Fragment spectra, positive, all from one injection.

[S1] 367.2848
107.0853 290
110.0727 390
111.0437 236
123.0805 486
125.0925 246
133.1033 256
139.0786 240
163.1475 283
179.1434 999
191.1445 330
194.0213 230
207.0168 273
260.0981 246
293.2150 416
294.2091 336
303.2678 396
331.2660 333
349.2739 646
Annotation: Precursor loses H2O to 349.2739, CH2O2 + H2O to 303.2678. Fragments: 349.2739 C22H37O3+, 331.2660 C22H35O2+, 303.2678 C21H35O+, 191.1445 C13H19O+, 179.1434 C12H19O+, 123.0805 C8H11O+. Ion formula C22H39O4+; adduct and structure open. Much of the strong signal is not assigned to this ion. Retention 6.3 min.

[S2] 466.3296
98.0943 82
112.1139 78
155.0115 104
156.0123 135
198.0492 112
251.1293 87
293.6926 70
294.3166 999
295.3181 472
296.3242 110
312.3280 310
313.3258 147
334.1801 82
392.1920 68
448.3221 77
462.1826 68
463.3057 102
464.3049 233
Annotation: Fragments: 448.3221 C23H47NO5P+, 312.3280 C20H42NO+, 294.3166 C20H40N+, 112.1139 C7H14N+. Likely the lipid LPE O-18:1 (C23H48NO6P, [M+H]+). Retention 6.9 min.

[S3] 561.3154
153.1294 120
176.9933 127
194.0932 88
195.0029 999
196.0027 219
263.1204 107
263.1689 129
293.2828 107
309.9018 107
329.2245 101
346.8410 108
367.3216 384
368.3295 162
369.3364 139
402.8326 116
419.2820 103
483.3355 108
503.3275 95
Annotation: Ion formula probably C26H51NaO9P+. Retention 7.4 min.

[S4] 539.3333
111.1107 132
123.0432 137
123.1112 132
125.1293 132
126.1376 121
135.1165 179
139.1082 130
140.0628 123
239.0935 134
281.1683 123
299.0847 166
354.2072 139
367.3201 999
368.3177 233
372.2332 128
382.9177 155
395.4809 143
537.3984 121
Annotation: Ion formula probably C26H52O9P+. A better scan would help confirm this. Much of the strong signal is not assigned to this ion. Retention 7.4 min.

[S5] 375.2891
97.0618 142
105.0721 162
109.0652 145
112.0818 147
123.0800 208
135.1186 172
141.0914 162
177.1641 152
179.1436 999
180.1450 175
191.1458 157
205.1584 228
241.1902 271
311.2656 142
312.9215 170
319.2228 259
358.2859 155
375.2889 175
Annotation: Precursor loses C4H8 to 319.2228. Fragment formulas: 319.2228 C20H31O3+, 179.1436 C12H19O+. Ion formula probably C24H39O3+. Retention 7.4 min.

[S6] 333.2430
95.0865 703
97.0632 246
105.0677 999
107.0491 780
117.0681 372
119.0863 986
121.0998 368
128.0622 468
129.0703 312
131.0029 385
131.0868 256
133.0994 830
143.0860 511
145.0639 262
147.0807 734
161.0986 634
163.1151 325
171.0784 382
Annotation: Peaks explained: 147.0807 C10H11O+, 133.0994 C10H13+, 119.0863 C9H11+, 107.0491 C7H7O+. Ion formula C21H33O3+; adduct and structure open. Retention 7.6 min.

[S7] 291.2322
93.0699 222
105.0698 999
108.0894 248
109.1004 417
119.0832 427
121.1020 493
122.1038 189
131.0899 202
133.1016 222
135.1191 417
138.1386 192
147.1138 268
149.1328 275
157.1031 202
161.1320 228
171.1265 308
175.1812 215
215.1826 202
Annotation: Fragments: 121.1020 C9H13+, 109.1004 C8H13+, 105.0698 C8H9+. Ion formula C19H31O2+; adduct and structure open. Much of the strong signal is not assigned to this ion. Retention 8.2 min.

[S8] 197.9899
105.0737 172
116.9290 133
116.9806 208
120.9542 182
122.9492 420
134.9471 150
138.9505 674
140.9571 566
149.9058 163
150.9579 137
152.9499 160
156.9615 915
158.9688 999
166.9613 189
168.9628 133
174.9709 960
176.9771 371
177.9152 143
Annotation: Likely inorganic or metal-containing ion. Retention 14.0 min.

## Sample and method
Source: Acropora yongei
Instrument: maXis
Material: coral tissue extract
Method: C18 UPLC, positive ESI, maXis Q-TOF
Extract: 70% methanol
Title: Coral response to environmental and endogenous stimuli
